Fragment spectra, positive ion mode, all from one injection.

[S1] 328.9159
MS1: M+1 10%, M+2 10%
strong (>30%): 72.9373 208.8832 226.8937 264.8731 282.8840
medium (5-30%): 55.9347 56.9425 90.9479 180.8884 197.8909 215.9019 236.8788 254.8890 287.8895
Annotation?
Reads as inorganic or metal-containing ion. RT 74 s. CE 57.

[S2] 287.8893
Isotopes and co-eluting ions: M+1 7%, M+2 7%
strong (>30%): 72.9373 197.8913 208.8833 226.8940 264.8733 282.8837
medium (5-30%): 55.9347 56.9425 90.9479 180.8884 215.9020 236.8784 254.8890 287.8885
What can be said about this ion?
Reads as inorganic or metal-containing ion. RT 73 s. CE 57.

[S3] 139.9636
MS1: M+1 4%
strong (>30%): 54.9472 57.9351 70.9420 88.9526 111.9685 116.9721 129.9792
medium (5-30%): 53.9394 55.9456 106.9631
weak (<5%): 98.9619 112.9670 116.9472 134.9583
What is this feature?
Reads as inorganic or metal-containing ion. RT 71 s. CE 57.

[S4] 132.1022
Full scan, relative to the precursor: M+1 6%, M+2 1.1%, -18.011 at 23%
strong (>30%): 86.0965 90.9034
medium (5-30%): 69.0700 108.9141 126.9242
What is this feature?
[M+H]+ of C6H13NO2; a weak lead is Leucine, CC(C)CC(N)C(=O)O or something close to it. Likely class: Carboxylic acids and derivatives. RT 71 s. CE 57.
Possible structures for C6H13NO2 [M+H]+ (probability): Leucine, CC(C)CC(N)C(=O)O 0.55; Isoleucine, CCC(C)C(N)C(=O)O 0.10; other 0.35
Peak assignments: 69.0700 = C5H9+ (CH5NO2 lost); 86.0965 = C5H12N+ (CH2O2 lost)

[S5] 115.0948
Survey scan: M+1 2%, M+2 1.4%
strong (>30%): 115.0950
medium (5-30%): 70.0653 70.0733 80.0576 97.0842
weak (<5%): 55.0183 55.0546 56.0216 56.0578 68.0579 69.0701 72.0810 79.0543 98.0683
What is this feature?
Composition C6H12NO+; not identified further. The selected precursor is its M+1 isotope peak. RT 74 s. CE 57.

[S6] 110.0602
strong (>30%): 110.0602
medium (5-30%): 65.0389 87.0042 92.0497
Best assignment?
Composition C6H8NO+; not identified further. The spectrum may be mixed. RT 71 s. CE 57.
Peak assignments: 65.0389 = C5H5+ (CH3NO lost); 92.0497 = C6H6N+ (H2O lost); 110.0602 = C6H8NO+ (precursor)

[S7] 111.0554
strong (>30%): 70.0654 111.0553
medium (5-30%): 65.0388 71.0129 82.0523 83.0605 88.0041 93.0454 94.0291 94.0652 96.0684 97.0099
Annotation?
Composition C5H7N2O+; not identified further. The spectrum may be mixed. RT 70 s. CE 57.

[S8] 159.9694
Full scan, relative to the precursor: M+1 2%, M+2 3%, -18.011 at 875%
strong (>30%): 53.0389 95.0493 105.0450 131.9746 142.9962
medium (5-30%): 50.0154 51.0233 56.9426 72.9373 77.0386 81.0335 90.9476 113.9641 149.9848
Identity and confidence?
Likely iron adduct ion: FeC3H6NO3+. A better scan would help confirm this. RT 69 s. CE 57.

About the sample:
Study organism: Eggerthella lenta
MS platform: Thermo Q Exactive HF hybrid Orbitrap
Sample: chromatography: HILIC; ACQUITY UPLC BEH Amide (150 x 2.1mm,1.7um); time point: TP3; strain: c; arg group: HR; time: 44; material: Bacterial culture supernatant
Project: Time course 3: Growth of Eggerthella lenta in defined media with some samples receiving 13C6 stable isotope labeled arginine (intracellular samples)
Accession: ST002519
